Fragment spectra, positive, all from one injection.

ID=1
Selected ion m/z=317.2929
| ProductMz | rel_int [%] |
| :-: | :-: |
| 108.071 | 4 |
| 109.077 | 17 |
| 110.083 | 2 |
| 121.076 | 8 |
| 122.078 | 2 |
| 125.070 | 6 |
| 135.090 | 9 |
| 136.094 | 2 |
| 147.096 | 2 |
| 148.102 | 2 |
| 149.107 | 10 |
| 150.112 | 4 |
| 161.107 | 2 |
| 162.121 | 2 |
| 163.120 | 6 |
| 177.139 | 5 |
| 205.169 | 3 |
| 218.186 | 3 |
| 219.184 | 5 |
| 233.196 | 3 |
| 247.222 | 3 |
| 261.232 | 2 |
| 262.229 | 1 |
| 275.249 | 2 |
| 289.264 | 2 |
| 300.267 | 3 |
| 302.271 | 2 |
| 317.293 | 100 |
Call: Tentative composition C21H37N2+. Eluted at 8.3 min.

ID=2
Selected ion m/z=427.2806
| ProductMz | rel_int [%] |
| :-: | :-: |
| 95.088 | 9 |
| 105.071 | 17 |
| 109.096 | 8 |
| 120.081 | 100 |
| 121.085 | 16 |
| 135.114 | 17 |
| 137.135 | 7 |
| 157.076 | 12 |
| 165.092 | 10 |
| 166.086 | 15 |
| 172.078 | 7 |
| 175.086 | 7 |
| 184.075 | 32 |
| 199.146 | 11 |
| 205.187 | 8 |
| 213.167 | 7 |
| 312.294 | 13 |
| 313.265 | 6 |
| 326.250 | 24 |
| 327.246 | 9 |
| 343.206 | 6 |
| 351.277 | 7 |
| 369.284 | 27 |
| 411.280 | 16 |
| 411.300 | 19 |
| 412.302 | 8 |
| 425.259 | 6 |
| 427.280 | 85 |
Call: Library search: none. No confident formula. Small ions: 120.081 C8H10N+, 105.071 C8H9+. Possible markers: 120.081 (phenylalanine immonium). Eluted at 7.0 min.

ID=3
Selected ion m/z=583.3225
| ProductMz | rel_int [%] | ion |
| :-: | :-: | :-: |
| 95.086 | 6 | C7H11+ |
| 98.984 | 19 | H4O4P+ |
| 109.025 | 2 |  |
| 109.101 | 7 | C8H13+ |
| 116.993 | 2 |  |
| 123.118 | 3 |  |
| 137.135 | 3 |  |
| 144.066 | 2 |  |
| 151.153 | 2 |  |
| 155.010 | 100 | C3H8O5P+ |
| 156.011 | 6 |  |
| 157.012 | 2 |  |
| 173.027 | 2 |  |
| 184.074 | 4 |  |
| 243.021 | 3 |  |
| 249.252 | 3 |  |
| 267.268 | 6 | C18H35O+ |
| 268.273 | 2 |  |
| 285.273 | 2 |  |
| 317.063 | 5 |  |
| 339.285 | 2 |  |
| 341.235 | 2 |  |
| 341.302 | 37 | C21H41O3+ |
| 342.310 | 7 |  |
| 421.267 | 3 |  |
| 429.324 | 2 |  |
| 580.410 | 2 |  |
| 581.407 | 2 |  |
Call: Likely the lipid LPI 18:0 (C27H53O12P, [M+H-H2O]+). Eluted at 6.7 min.

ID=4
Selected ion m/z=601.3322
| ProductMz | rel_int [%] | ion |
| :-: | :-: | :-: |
| 95.086 | 1 |  |
| 98.984 | 4 | H4O4P+ |
| 109.102 | 2 |  |
| 155.011 | 13 |  |
| 173.021 | 3 |  |
| 261.037 | 4 |  |
| 261.099 | 3 |  |
| 267.266 | 3 |  |
| 285.275 | 1 |  |
| 317.062 | 2 |  |
| 335.073 | 3 |  |
| 341.303 | 100 | C21H41O3+ |
| 342.306 | 23 |  |
| 343.309 | 2 |  |
Call: Likely the lipid LPI 18:0 (C27H53O12P, [M+H]+). Eluted at 6.6 min.

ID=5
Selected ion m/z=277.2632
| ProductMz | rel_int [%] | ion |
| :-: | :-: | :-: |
| 95.061 | 18 | C5H7N2+ |
| 95.088 | 1 |  |
| 96.064 | 2 |  |
| 107.061 | 3 | C6H7N2+ |
| 108.067 | 3 |  |
| 109.074 | 2 |  |
| 120.085 | 1 |  |
| 121.074 | 1 |  |
| 123.094 | 1 |  |
| 135.088 | 1 |  |
| 136.101 | 2 |  |
| 137.111 | 1 |  |
| 149.020 | 1 |  |
| 150.123 | 1 |  |
| 163.123 | 1 |  |
| 220.196 | 1 |  |
| 234.209 | 1 |  |
| 235.204 | 1 |  |
| 248.237 | 1 | C17H30N+ |
| 249.234 | 2 | C16H29N2+ |
| 250.245 | 1 |  |
| 260.236 | 1 | C18H30N+ |
| 277.264 | 100 | C18H33N2+ (precursor) |
Call: Tentative composition C18H33N2+. A better scan would help confirm this. Eluted at 8.1 min.

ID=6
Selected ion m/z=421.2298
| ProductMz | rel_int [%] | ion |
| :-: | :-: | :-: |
| 98.977 | 5 |  |
| 112.114 | 3 |  |
| 122.057 | 3 |  |
| 135.099 | 3 |  |
| 141.085 | 6 |  |
| 146.953 | 4 |  |
| 146.980 | 53 |  |
| 155.011 | 7 |  |
| 203.043 | 9 | C6H13NaO4P+ |
| 215.178 | 3 |  |
| 221.005 | 4 |  |
| 221.054 | 54 | C6H15NaO5P+ |
| 222.054 | 6 |  |
| 278.288 | 3 |  |
| 321.141 | 96 | C12H27NaO6P+ |
| 322.143 | 11 |  |
| 323.149 | 3 |  |
| 346.344 | 3 |  |
| 348.361 | 3 |  |
| 362.272 | 3 |  |
| 374.337 | 12 |  |
| 375.307 | 5 |  |
| 375.337 | 3 |  |
| 376.349 | 4 |  |
| 377.213 | 3 |  |
| 404.316 | 3 |  |
| 404.359 | 5 |  |
| 421.231 | 100 | C18H39NaO7P+ (precursor) |
Call: [M+Na]+ of C18H39O7P; a weak lead is Tri(butoxyethyl)phosphate, CCCCOCCOP(=O)(OCCOCCCC)OCCOCCCC or something close to it. Class: Organic phosphoric acids and derivatives. Eluted at 8.3 min.

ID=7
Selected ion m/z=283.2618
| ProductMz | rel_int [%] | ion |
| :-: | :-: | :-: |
| 95.085 | 59 | C7H11+ |
| 97.067 | 16 |  |
| 97.100 | 37 | C7H13+ |
| 105.072 | 11 |  |
| 107.086 | 100 | C8H11+ |
| 108.092 | 11 |  |
| 109.072 | 15 |  |
| 109.098 | 43 |  |
| 111.080 | 30 | C7H11O+ |
| 111.120 | 26 |  |
| 121.101 | 77 | C9H13+ |
| 122.100 | 15 |  |
| 123.114 | 17 |  |
| 125.098 | 9 |  |
| 135.116 | 100 | C10H15+ |
| 136.123 | 20 |  |
| 137.132 | 11 | C10H17+ |
| 139.110 | 29 |  |
| 149.132 | 52 | C11H17+ |
| 150.136 | 14 |  |
| 153.127 | 10 | C10H17O+ |
| 163.148 | 44 |  |
| 167.145 | 16 |  |
| 177.165 | 23 |  |
| 181.157 | 20 | C12H21O+ |
| 191.181 | 31 |  |
| 205.197 | 11 | C15H25+ |
| 247.239 | 19 |  |
Call: Likely formula C18H34O2 ([M+H]+, ion C18H35O2+). Eluted at 7.6 min.

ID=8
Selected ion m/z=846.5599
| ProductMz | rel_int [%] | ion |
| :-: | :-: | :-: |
| 105.074 | 2 |  |
| 146.982 | 12 | C2H5NaO4P+ |
| 147.115 | 2 |  |
| 184.073 | 100 |  |
| 185.079 | 7 |  |
| 186.072 | 2 |  |
| 250.252 | 3 |  |
| 441.330 | 2 |  |
| 599.500 | 2 |  |
| 659.500 | 3 |  |
| 661.484 | 7 |  |
| 662.486 | 6 |  |
| 663.346 | 4 |  |
| 663.495 | 46 |  |
| 664.498 | 24 |  |
| 665.504 | 14 |  |
| 666.511 | 4 |  |
| 782.556 | 2 |  |
| 784.527 | 2 |  |
| 785.474 | 7 |  |
| 787.367 | 3 |  |
| 787.490 | 26 | C43H73NaO9P+ |
| 788.492 | 13 |  |
| 789.500 | 8 | C43H75NaO9P+ |
| 790.520 | 2 |  |
| 844.518 | 2 |  |
| 844.566 | 3 |  |
| 846.559 | 20 | C46H82NNaO9P+ (precursor) |
Call: Tentative composition C46H82NNaO9P+. This spectrum alone may not be enough to confirm it. Eluted at 8.2 min.

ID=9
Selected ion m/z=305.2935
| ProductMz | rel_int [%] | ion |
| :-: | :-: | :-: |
| 96.073 | 1 |  |
| 108.061 | 1 |  |
| 109.077 | 16 | C6H9N2+ |
| 110.081 | 2 |  |
| 121.072 | 1 |  |
| 122.086 | 2 |  |
| 123.092 | 3 | C7H11N2+ |
| 124.096 | 1 |  |
| 135.091 | 3 | C8H11N2+ |
| 136.100 | 3 |  |
| 137.107 | 2 | C8H13N2+ |
| 149.113 | 1 |  |
| 150.118 | 1 |  |
| 165.140 | 1 |  |
| 204.145 | 1 |  |
| 205.171 | 1 | C13H21N2+ |
| 219.187 | 1 | C14H23N2+ |
| 220.185 | 1 |  |
| 248.216 | 1 |  |
| 249.230 | 1 | C16H29N2+ |
| 250.250 | 1 | C17H32N+ |
| 276.254 | 3 |  |
| 288.269 | 1 | C20H34N+ |
| 290.267 | 4 |  |
| 291.258 | 1 |  |
| 291.284 | 1 |  |
| 303.271 | 3 |  |
| 305.293 | 100 | C20H37N2+ (precursor) |
Call: Tentative composition C20H37N2+. Eluted at 8.4 min.
Ranked candidates for C20H36N2 [M+H]+: 77PPD, CC(C)CCC(C)Nc1ccc(NC(C)CCC(C)C)cc1 0.06 | 4-(1-tert-butylcyclopropyl)-1-(7,7-dimethyloctyl)pyrazole, CC(C)(C)CCCCCCn1cc(C2(C(C)(C)C)CC2)cn1 0.05 | not listed 0.89

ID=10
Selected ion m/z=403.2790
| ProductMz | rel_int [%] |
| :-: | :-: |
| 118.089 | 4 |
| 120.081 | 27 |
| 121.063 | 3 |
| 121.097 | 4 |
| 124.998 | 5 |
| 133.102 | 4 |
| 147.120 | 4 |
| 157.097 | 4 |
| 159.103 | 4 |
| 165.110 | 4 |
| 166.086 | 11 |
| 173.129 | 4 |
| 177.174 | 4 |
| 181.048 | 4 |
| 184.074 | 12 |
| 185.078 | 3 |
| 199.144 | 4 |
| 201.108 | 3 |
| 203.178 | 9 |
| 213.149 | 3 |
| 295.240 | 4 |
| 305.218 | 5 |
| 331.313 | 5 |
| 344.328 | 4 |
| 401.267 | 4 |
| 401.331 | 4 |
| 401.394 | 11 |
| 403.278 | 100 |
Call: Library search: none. Candidate ion formulas, none certain: C20H39N2O6+, score 0.14. Small ions: 120.081 C8H10N+. Possible markers: 120.081 (phenylalanine immonium). Eluted at 7.1 min.

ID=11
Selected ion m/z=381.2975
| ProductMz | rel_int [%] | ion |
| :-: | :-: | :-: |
| 95.086 | 34 | C7H11+ |
| 105.069 | 15 | C8H9+ |
| 107.085 | 27 | C8H11+ |
| 109.102 | 37 | C8H13+ |
| 119.083 | 33 |  |
| 121.101 | 57 | C9H13+ |
| 131.088 | 57 |  |
| 133.102 | 15 | C10H13+ |
| 134.105 | 16 |  |
| 135.117 | 19 | C10H15+ |
| 145.101 | 35 | C11H13+ |
| 147.114 | 25 |  |
| 149.131 | 22 | C11H17+ |
| 159.113 | 28 |  |
| 161.133 | 24 | C12H17+ |
| 163.147 | 20 | C12H19+ |
| 173.127 | 22 |  |
| 175.147 | 23 | C13H19+ |
| 177.162 | 27 | C13H21+ |
| 189.156 | 17 |  |
| 191.181 | 22 |  |
| 201.159 | 18 |  |
| 203.176 | 25 |  |
| 205.196 | 18 | C15H25+ |
| 271.243 | 61 | C20H31+ |
| 289.251 | 100 | C20H33O+ |
| 290.258 | 19 |  |
| 379.281 | 15 |  |
Call: Tentative composition C23H41O4+. Eluted at 7.1 min.

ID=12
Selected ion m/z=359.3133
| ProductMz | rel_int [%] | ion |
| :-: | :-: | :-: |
| 95.086 | 93 | C7H11+ |
| 96.093 | 7 |  |
| 97.100 | 17 | C7H13+ |
| 98.106 | 8 |  |
| 103.077 | 13 |  |
| 107.087 | 12 |  |
| 109.102 | 100 | C8H13+ |
| 111.113 | 15 |  |
| 112.107 | 7 |  |
| 123.117 | 17 | C9H15+ |
| 124.119 | 8 |  |
| 125.092 | 9 |  |
| 125.144 | 7 |  |
| 135.115 | 9 | C10H15+ |
| 137.134 | 17 | C10H17+ |
| 151.142 | 7 |  |
| 153.121 | 7 |  |
| 243.231 | 8 | C15H31O2+ |
| 249.262 | 7 |  |
| 267.267 | 16 | C18H35O+ |
| 268.277 | 10 |  |
| 285.225 | 7 |  |
| 285.280 | 18 | C18H37O2+ |
| 341.245 | 7 |  |
| 341.304 | 83 | C21H41O3+ |
| 342.311 | 13 |  |
| 343.313 | 6 |  |
| 357.293 | 17 |  |
Call: Likely the lipid MG 18:0 (C21H42O4, [M+H]+). Eluted at 7.7 min.

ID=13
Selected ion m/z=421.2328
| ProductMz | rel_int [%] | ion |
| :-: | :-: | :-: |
| 95.087 | 9 |  |
| 98.986 | 11 |  |
| 109.105 | 7 |  |
| 133.086 | 6 | C6H13O3+ |
| 135.111 | 6 |  |
| 141.072 | 12 |  |
| 141.092 | 9 | C8H13O2+ |
| 146.983 | 83 |  |
| 150.993 | 7 |  |
| 154.987 | 9 |  |
| 155.013 | 10 |  |
| 161.127 | 9 |  |
| 184.075 | 17 |  |
| 203.045 | 28 |  |
| 221.008 | 6 |  |
| 221.056 | 54 |  |
| 228.094 | 8 |  |
| 321.084 | 10 |  |
| 321.144 | 100 | C12H27NaO6P+ |
| 322.165 | 6 |  |
| 365.292 | 9 |  |
| 365.317 | 9 |  |
| 366.325 | 7 |  |
| 383.333 | 16 |  |
| 385.339 | 8 |  |
| 418.340 | 11 |  |
| 419.301 | 41 |  |
| 421.234 | 92 | C18H39NaO7P+ (precursor) |
Call: [M+Na]+ of C18H39O7P; best candidate, uncertain: Tri(butoxyethyl)phosphate, CCCCOCCOP(=O)(OCCOCCCC)OCCOCCCC. Class: Organic phosphoric acids and derivatives. Eluted at 7.6 min.
Ranked candidates for C18H39O7P [M+Na]+: Tri(butoxyethyl)phosphate, CCCCOCCOP(=O)(OCCOCCCC)OCCOCCCC 0.61 | not listed 0.39

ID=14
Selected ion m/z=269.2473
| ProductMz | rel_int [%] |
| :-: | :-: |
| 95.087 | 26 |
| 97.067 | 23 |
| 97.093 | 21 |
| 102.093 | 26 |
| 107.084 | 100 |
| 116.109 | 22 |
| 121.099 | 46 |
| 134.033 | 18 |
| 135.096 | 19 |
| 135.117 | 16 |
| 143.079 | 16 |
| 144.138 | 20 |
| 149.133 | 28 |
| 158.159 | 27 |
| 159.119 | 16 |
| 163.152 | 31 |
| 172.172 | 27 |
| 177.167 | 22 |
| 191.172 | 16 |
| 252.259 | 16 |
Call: Tentative composition C17H33O2+. Some main peaks are unassigned, so the spectrum may be mixed. Eluted at 7.4 min.

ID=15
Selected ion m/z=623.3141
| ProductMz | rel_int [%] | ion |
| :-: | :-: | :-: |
| 165.091 | 5 | C10H13O2+ |
| 176.991 | 15 | C3H7NaO5P+ |
| 184.073 | 12 |  |
| 195.003 | 7 |  |
| 203.051 | 12 |  |
| 265.009 | 40 |  |
| 283.019 | 100 |  |
| 284.023 | 6 |  |
| 289.946 | 6 |  |
| 341.303 | 76 | C21H41O3+ |
| 342.306 | 22 |  |
| 351.960 | 6 |  |
| 357.057 | 8 |  |
| 393.970 | 15 |  |
| 413.969 | 7 |  |
| 415.973 | 8 |  |
| 443.252 | 41 | C21H41NaO6P+ |
| 444.256 | 9 |  |
| 455.992 | 12 |  |
| 461.262 | 23 | C21H43NaO7P+ |
| 462.264 | 8 |  |
| 475.995 | 11 |  |
| 477.988 | 20 |  |
| 540.006 | 42 |  |
| 540.999 | 7 |  |
| 558.014 | 15 |  |
| 605.305 | 6 | C27H51NaO11P+ |
| 623.314 | 63 | C27H53NaO12P+ (precursor) |
Call: Likely the lipid PI O-18:0 (C27H53O12P, [M+Na]+). Eluted at 6.7 min.

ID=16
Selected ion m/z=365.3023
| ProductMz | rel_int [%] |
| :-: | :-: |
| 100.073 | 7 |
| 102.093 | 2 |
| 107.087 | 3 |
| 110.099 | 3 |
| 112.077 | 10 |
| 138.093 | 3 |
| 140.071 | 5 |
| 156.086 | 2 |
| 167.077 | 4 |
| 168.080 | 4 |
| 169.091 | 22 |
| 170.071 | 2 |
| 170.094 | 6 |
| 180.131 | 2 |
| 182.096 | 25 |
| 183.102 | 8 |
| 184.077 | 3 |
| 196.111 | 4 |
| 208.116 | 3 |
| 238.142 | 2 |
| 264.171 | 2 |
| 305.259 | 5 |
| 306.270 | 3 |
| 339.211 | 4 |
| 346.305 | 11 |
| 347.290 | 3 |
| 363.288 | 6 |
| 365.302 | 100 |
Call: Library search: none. No confident formula. Precursor loses H2O to 347.290. Small ions: 112.077 C6H10NO+, 107.087 C8H11+. Eluted at 7.6 min.

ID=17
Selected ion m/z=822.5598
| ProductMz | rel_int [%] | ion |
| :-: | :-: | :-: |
| 146.982 | 21 |  |
| 184.073 | 100 | C5H15NO4P+ |
| 185.075 | 6 |  |
| 337.275 | 2 |  |
| 599.508 | 2 |  |
| 635.463 | 10 | C34H68O8P+ |
| 636.468 | 10 | C37H67NO5P+ |
| 637.362 | 3 |  |
| 637.477 | 32 |  |
| 638.481 | 15 |  |
| 639.493 | 57 |  |
| 640.498 | 21 |  |
| 641.487 | 7 |  |
| 643.493 | 4 |  |
| 759.462 | 5 |  |
| 760.460 | 7 |  |
| 761.470 | 18 |  |
| 762.475 | 8 |  |
| 763.486 | 22 | C43H72O9P+ |
| 764.489 | 12 | C42H71NO9P+ |
| 765.481 | 6 |  |
| 767.459 | 2 |  |
| 767.486 | 3 |  |
| 804.535 | 2 |  |
| 818.530 | 3 |  |
| 819.528 | 3 |  |
| 820.548 | 14 |  |
| 822.560 | 24 | C46H81NO9P+ (precursor) |
Call: A weak lead: PC 38:6;O, C46H80NO9P, [M+H]+. Eluted at 8.0 min.

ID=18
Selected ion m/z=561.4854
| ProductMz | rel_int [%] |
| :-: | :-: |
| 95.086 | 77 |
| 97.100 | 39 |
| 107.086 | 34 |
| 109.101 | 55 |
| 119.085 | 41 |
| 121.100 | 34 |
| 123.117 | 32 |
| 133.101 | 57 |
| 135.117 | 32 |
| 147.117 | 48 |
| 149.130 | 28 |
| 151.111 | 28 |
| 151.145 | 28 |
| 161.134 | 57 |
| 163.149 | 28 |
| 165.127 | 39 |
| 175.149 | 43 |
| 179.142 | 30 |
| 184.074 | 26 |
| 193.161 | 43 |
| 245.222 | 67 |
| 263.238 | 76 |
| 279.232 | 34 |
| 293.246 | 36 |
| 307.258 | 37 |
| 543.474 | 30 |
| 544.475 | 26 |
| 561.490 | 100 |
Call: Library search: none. Candidate ion formulas, none certain: C31H65N2O6+, score 0.12. Precursor loses H2O to 543.474. Small ions: 163.149 C12H19+, 147.117 C11H15+, 135.117 C10H15+, 133.101 C10H13+, 123.117 C9H15+, 107.086 C8H11+, 97.100 C7H13+, 95.086 C7H11+. Eluted at 7.3 min.

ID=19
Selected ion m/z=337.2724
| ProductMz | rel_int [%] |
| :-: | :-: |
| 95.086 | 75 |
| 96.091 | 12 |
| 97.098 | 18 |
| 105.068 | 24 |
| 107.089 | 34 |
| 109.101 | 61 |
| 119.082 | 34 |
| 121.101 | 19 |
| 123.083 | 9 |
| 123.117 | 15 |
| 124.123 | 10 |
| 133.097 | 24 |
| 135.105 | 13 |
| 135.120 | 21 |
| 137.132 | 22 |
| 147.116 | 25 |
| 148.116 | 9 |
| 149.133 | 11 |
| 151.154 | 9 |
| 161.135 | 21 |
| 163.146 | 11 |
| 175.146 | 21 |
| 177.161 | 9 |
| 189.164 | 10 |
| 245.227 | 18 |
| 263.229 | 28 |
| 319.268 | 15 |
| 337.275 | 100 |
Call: Composition C21H37O3+; not identified further. Eluted at 6.9 min.

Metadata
Source given for the study: animalia
Acquired on: maXis
Preparation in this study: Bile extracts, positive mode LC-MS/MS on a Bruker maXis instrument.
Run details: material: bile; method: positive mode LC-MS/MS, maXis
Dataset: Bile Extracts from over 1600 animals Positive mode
Tags: Bile Acids, Animals, Bile Salts
